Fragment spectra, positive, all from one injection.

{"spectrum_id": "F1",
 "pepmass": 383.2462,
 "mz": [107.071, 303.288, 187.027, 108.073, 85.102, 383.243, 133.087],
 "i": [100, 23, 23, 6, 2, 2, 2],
 "ion": ["C4H11O3+", "C18H39O3+ (loss of SO3)", "C4H11O6S+", "", "", "C18H39O6S+ (precursor)", ""]}
[M+H]+ of C18H38O6S; probably 2-(2-tetradecoxyethoxy)ethyl hydrogen sulfate, CCCCCCCCCCCCCCOCCOCCOS(=O)(=O)O or a near isomer. (p = 0.75). Retention 391 s.
Candidates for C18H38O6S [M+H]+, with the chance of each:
  2-(2-tetradecoxyethoxy)ethyl hydrogen sulfate, CCCCCCCCCCCCCCOCCOCCOS(=O)(=O)O 0.75
  something else 0.25

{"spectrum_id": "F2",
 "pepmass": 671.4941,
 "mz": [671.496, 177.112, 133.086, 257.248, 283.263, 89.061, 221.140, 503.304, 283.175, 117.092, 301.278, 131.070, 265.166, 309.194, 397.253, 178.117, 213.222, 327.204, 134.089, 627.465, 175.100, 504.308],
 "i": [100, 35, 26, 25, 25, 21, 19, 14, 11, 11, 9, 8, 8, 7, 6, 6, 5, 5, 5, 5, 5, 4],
 "ion": ["C34H71O12+ (precursor)", "C8H17O4+", "C6H13O3+", "C16H33O2+", "C18H35O2+", "C4H9O2+", "C10H21O5+", "C22H47O12+", "C12H27O7+", "C6H13O2+", "", "C6H11O3+", "C12H25O6+", "", "", "", "C14H29O+", "C14H31O8+", "", "C32H67O11+ (loss of C2H4O)", "", ""]}
Ion C34H71O12+, likely [M+H]+ of C34H70O12; structure open. (p = 0.75). Retention 392 s.
Candidates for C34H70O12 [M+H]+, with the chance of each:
  CCCCCCCCCCCCOCCOCCOCCOCCOCCOCCOCCOCCOCCOCCOCCO 0.38
  something else 0.62

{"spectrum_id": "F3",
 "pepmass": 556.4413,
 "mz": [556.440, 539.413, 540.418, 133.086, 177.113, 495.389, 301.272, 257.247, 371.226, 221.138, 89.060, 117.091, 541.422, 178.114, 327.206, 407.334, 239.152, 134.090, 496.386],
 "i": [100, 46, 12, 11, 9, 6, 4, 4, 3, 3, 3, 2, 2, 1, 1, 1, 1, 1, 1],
 "ion": ["C28H62NO9+ (precursor)", "C28H59O9+ (loss of NH3)", "", "C6H13O3+", "C8H17O4+", "C26H55O8+ (loss of C2H7NO)", "C18H37O3+", "C16H33O2+", "C16H35O9+", "C10H21O5+", "C4H9O2+", "C6H13O2+", "", "", "", "", "", "", ""]}
Tentatively Octaethylene glycol monododecyl ether, CCCCCCCCCCCCOCCOCCOCCOCCOCCOCCOCCOCCO or a related isomer (C28H58O9, [M+NH4]+). (p = 0.65). Retention 395 s.
Candidates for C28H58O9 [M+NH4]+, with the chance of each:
  Octaethylene glycol monododecyl ether, CCCCCCCCCCCCOCCOCCOCCOCCOCCOCCOCCOCCO 0.65
  something else 0.35

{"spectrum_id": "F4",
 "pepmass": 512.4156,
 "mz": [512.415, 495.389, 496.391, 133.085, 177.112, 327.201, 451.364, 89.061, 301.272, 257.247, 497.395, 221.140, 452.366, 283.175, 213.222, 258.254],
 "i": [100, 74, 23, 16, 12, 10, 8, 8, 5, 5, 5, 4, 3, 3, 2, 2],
 "ion": ["C26H58NO8+ (precursor)", "C26H55O8+ (loss of NH3)", "", "C6H13O3+", "C8H17O4+", "C14H31O8+", "C24H51O7+ (loss of C2H7NO)", "C4H9O2+", "", "C16H33O2+", "", "C10H21O5+", "", "", "", ""]}
Tentatively Dodecylheptaglycol, CCCCCCCCCCCCOCCOCCOCCOCCOCCOCCOCCO or a related isomer (C26H54O8, [M+NH4]+). (p = 0.69). Retention 396 s.
Candidates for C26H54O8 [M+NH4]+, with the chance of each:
  Dodecylheptaglycol, CCCCCCCCCCCCOCCOCCOCCOCCOCCOCCOCCO 0.69
  something else 0.31

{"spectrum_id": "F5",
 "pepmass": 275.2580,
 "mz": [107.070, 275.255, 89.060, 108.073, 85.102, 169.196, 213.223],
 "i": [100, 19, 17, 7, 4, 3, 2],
 "ion": ["C4H11O3+", "C16H35O3+ (precursor)", "", "", "", "", ""]}
[M+H]+ of C16H34O3; probably 2-(2-dodecoxyethoxy)ethanol, CCCCCCCCCCCCOCCOCCO or a near isomer. (p = 0.80). Retention 399 s.
Candidates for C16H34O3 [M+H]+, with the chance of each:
  2-(2-dodecoxyethoxy)ethanol, CCCCCCCCCCCCOCCOCCO 0.80
  something else 0.20

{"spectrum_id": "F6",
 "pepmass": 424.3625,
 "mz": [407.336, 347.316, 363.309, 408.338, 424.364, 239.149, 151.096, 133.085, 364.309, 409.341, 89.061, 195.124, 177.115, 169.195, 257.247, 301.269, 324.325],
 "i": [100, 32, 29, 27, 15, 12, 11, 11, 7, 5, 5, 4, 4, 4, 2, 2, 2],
 "ion": ["C22H47O6+ (loss of NH3)", "C20H43O4+ (loss of C2H7NO2)", "C20H43O5+ (loss of C2H7NO)", "", "C22H50NO6+ (precursor)", "C10H23O6+", "C6H15O4+", "", "", "", "", "C8H19O5+", "", "", "", "", ""]}
[M+NH4]+ of C22H46O6; probably Laureth-5, CCCCCCCCCCCCOCCOCCOCCOCCOCCO or a near isomer. (p = 0.78). Retention 399 s.
Candidates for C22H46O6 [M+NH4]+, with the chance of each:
  Laureth-5, CCCCCCCCCCCCOCCOCCOCCOCCOCCO 0.78
  CCCCCCCCC(C)CCOCCOCCOCCOCCOCCO 0.03
  something else 0.19

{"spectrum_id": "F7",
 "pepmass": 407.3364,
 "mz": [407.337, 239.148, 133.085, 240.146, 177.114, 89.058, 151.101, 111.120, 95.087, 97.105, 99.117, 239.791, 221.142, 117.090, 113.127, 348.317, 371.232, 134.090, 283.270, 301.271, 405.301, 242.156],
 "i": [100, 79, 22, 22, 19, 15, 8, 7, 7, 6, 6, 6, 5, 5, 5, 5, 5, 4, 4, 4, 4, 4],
 "ion": ["C22H47O6+ (precursor)", "C10H23O6+", "", "", "", "", "", "", "C7H11+", "", "C7H15+", "", "", "", "", "", "", "", "", "", "", ""]}
[M+H]+ of C22H46O6; probably Laureth-5, CCCCCCCCCCCCOCCOCCOCCOCCOCCO or a near isomer. (p = 0.75). Retention 400 s.
Candidates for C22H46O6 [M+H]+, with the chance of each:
  Laureth-5, CCCCCCCCCCCCOCCOCCOCCOCCOCCO 0.43
  CCCCCCCCC(C)CCOCCOCCOCCOCCOCCO 0.05
  CCCCCCCC(CCCC)OCCOCCOCCOCCOCCO 0.04
  something else 0.48

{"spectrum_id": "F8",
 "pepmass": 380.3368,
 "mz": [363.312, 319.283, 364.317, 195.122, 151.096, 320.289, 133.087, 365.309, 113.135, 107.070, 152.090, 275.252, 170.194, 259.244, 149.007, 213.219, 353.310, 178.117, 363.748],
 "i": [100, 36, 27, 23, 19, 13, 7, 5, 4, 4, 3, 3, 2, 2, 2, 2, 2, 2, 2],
 "ion": ["C20H43O5+ (loss of NH3)", "C18H39O4+ (loss of C2H7NO)", "", "C8H19O5+", "C6H15O4+", "", "", "", "", "", "", "", "", "", "", "", "", "", ""]}
[M+NH4]+ of C20H42O5; probably 3,6,9,12-Tetraoxatetracosan-1-ol, CCCCCCCCCCCCOCCOCCOCCOCCO or a near isomer. (p = 0.81). Retention 400 s.
Candidates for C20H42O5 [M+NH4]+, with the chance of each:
  3,6,9,12-Tetraoxatetracosan-1-ol, CCCCCCCCCCCCOCCOCCOCCOCCO 0.81
  something else 0.19

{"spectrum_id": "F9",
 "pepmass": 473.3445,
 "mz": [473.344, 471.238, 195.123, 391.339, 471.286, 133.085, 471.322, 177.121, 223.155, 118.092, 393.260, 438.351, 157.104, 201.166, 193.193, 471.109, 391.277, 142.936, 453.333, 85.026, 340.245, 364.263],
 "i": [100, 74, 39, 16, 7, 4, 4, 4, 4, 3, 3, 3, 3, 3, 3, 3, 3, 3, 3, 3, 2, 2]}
Ion formula probably C24H50NaO7+. Another ion of the same compound would help confirm this. Retention 401 s.

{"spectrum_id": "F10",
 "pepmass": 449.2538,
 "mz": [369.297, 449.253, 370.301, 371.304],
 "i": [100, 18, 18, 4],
 "ion": ["C20H42NaO4+ (loss of SO3)", "C20H42NaO7S+ (precursor)", "", ""]}
[M+Na]+ of C20H42O7S; probably 2-[2-(2-tetradecoxyethoxy)ethoxy]ethyl hydrogen sulfate, CCCCCCCCCCCCCCOCCOCCOCCOS(=O)(=O)O or a near isomer. (p = 0.79). Retention 402 s.
Candidates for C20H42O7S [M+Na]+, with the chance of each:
  2-[2-(2-tetradecoxyethoxy)ethoxy]ethyl hydrogen sulfate, CCCCCCCCCCCCCCOCCOCCOCCOS(=O)(=O)O 0.79
  something else 0.21

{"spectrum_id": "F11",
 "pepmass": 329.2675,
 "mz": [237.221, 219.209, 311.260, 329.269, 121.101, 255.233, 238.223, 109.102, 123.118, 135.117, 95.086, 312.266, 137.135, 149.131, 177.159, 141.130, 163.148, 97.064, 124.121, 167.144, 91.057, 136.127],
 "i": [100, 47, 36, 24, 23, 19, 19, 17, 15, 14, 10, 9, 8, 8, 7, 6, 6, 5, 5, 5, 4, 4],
 "ion": ["C16H29O+ (loss of C3H8O3)", "", "C19H35O3+ (loss of H2O)", "C19H37O4+ (precursor)", "C9H13+", "C16H31O2+ (loss of C3H6O2)", "", "C8H13+", "C9H15+", "C10H15+", "C7H11+", "", "", "", "", "", "C12H19+", "C6H9O+", "", "C11H19O+", "", ""]}
Probably MG 16:1, C19H36O4, as [M+H]+. (p = 0.76). Retention 403 s.

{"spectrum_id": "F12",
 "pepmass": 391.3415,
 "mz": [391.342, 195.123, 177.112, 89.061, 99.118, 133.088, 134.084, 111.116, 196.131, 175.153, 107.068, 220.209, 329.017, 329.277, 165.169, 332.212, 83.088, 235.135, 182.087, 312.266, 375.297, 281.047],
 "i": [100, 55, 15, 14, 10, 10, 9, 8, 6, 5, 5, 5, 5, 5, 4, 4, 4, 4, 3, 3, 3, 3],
 "ion": ["C22H47O5+ (precursor)", "C8H19O5+", "", "", "C7H15+", "", "", "C8H15+", "", "", "", "", "", "", "", "", "", "", "", "", "", ""]}
Ion formula probably C22H47O5+. (p = 0.58). Retention 404 s.
Candidates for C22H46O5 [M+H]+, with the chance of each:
  2-[2-[2-(2-tetradecoxyethoxy)ethoxy]ethoxy]ethanol, CCCCCCCCCCCCCCOCCOCCOCCOCCO 0.38
  2-[2-[2-(2-tetradecan-6-yloxyethoxy)ethoxy]ethoxy]ethanol, CCCCCCCCC(CCCCC)OCCOCCOCCOCCO 0.04
  something else 0.58

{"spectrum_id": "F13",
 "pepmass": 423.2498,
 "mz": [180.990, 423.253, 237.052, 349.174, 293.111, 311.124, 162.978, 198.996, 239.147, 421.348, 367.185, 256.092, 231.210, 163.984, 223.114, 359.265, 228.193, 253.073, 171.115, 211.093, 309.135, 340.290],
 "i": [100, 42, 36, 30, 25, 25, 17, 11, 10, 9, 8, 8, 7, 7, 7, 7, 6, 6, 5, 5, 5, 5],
 "ion": ["C4H6O6P+", "C20H40O7P+ (precursor)", "C8H14O6P+", "", "", "C12H24O7P+", "C4H4O5P+", "", "", "", "", "", "C17H27+", "", "", "", "", "", "", "", "", ""]}
Ion C20H40O7P+, likely [M+H]+ of C20H39O7P; structure open. This scan alone may not settle the call. (p = 0.77). Retention 406 s.
Candidates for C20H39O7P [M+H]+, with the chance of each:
  dibutyl 2-dibutoxyphosphorylbutanedioate, CCCCOC(=O)CC(C(=O)OCCCC)P(=O)(OCCCC)OCCCC 0.27
  (1,4-dioctoxy-1,4-dioxobutan-2-yl)phosphonic acid, CCCCCCCCOC(=O)CC(C(=O)OCCCCCCCC)P(=O)(O)O 0.05
  something else 0.68

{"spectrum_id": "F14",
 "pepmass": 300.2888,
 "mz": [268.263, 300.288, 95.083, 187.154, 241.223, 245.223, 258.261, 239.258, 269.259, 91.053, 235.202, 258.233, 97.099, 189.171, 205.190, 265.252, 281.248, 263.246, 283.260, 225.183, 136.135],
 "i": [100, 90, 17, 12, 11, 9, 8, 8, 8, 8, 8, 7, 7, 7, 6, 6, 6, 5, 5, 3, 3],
 "ion": ["C17H34NO+ (loss of CH4O)", "C18H38NO2+ (precursor)", "", "", "", "", "", "", "", "C7H7+", "", "", "", "", "", "C18H33O+ (loss of H2O + NH3)", "", "", "", "", ""]}
Ion C18H38NO2+, likely [M+H]+ of C18H37NO2; structure open. (p = 0.71). Retention 407 s.
Candidates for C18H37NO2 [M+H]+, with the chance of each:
  methyl 11-(hexylamino)undecanoate, CCCCCCNCCCCCCCCCCC(=O)OC 0.13
  N-(3-methoxypropyl)tetradecanamide, CCCCCCCCCCCCCC(=O)NCCCOC 0.04
  methyl 8-(nonylamino)octanoate, CCCCCCCCCNCCCCCCCC(=O)OC 0.03
  something else 0.80

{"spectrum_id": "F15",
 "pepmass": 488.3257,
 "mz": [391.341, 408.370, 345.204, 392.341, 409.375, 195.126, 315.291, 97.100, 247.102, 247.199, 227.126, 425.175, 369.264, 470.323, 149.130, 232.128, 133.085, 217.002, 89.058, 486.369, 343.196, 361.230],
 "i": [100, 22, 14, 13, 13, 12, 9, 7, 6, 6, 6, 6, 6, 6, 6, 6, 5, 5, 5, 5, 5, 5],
 "ion": ["C22H47O5+ (loss of H3NO3S)", "", "", "", "", "", "C19H39O3+", "C7H13+", "C11H19O4S+", "", "C12H19O4+", "", "C21H37O5+", "", "", "", "C6H13O3+", "C4H9O8S+", "", "", "", ""]}
Tentatively CCCCCCCCCCCCCCOCCOCCOCCOCCOS(=O)(=O)O or a related isomer (C22H46O8S, [M+NH4]+). This scan alone may not settle the call. (p = 0.56). Retention 407 s.
Candidates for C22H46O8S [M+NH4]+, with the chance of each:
  CCCCCCCCCCCCCCOCCOCCOCCOCCOS(=O)(=O)O 0.56
  something else 0.44

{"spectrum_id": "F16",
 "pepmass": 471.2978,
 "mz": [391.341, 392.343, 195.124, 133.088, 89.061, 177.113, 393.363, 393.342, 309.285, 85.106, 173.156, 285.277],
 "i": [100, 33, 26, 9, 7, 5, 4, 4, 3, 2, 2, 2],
 "ion": ["C22H47O5+ (loss of SO3)", "", "C8H19O5+", "", "C4H9O2+", "C8H17O4+", "", "", "", "", "", ""]}
Ion formula probably C22H47O8S+. Another ion of the same compound would help confirm this. (p = 0.65). Retention 408 s.

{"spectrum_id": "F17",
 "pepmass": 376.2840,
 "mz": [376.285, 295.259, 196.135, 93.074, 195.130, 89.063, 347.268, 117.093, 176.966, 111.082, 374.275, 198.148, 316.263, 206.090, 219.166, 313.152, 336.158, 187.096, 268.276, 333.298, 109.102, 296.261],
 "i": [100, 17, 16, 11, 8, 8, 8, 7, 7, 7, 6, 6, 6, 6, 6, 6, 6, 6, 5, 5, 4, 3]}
Ion formula probably C23H38NO3+. This scan alone may not settle the call. Retention 408 s.

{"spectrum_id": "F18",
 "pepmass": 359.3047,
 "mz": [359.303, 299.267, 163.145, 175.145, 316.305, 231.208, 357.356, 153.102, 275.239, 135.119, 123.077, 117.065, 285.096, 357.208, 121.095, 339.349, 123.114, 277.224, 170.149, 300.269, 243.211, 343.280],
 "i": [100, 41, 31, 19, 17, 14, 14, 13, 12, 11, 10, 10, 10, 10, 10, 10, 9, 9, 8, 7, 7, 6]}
Ion formula probably C23H39N2O+. This scan alone may not settle the call. Much of the strong signal is not assigned to this ion. Retention 408 s.

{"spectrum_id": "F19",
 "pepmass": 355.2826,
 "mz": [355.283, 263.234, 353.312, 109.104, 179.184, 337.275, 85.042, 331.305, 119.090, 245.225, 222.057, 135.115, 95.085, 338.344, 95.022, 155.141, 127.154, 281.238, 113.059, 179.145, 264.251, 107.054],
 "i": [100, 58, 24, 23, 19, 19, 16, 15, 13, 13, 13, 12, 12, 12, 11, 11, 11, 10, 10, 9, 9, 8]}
The ion is C21H39O4+. Much of the strong signal is not assigned to this ion. Retention 408 s.

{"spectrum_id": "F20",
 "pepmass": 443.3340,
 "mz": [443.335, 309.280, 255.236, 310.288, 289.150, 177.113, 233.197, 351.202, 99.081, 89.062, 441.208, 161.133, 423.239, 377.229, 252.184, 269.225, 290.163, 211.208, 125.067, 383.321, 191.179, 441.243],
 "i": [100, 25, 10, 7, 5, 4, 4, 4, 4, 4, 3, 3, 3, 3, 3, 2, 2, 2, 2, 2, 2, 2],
 "ion": ["C23H48NaO6+ (precursor)", "C20H37O2+", "", "", "", "", "", "", "C6H11O+", "", "", "C12H17+", "", "", "", "", "", "C14H27O+", "", "", "C14H23+", ""]}
Ion formula probably C23H48NaO6+. Another ion of the same compound would help confirm this. (p = 0.69). Retention 408 s.

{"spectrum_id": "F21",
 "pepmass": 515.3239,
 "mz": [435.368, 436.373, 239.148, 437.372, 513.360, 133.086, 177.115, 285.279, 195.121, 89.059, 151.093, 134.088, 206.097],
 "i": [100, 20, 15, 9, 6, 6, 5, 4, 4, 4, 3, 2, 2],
 "ion": ["C24H51O6+ (loss of SO3)", "", "", "", "", "C6H13O3+", "", "", "", "", "", "", ""]}
Tentatively CCCCCCCCCCCCCCOCCOCCOCCOCCOCCOS(=O)(=O)O or a related isomer (C24H50O9S, [M+H]+). (p = 0.60). Retention 409 s.
Candidates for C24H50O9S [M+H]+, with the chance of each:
  CCCCCCCCCCCCCCOCCOCCOCCOCCOCCOS(=O)(=O)O 0.60
  something else 0.40

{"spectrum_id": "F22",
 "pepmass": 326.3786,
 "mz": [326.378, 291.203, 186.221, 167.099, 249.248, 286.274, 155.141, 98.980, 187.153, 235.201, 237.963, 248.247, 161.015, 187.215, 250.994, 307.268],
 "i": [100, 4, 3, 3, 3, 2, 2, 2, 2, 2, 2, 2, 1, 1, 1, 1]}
Ion formula probably C22H48N+. This scan alone may not settle the call. Retention 411 s.

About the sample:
Organism or sample type: Homo sapiens
Mass spectrometer: maXis
Preparation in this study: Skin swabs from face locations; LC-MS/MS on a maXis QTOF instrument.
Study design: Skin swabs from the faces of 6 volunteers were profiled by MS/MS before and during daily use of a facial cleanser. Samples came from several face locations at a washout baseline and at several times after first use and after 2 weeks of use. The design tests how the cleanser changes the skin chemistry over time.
This injection: material: facial skin swab; time: day 14, 88 hours after use; treatment: Colgate facial cleanser
Title: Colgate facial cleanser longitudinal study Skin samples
Tags: Facial cleanser, skin, temporal
Repository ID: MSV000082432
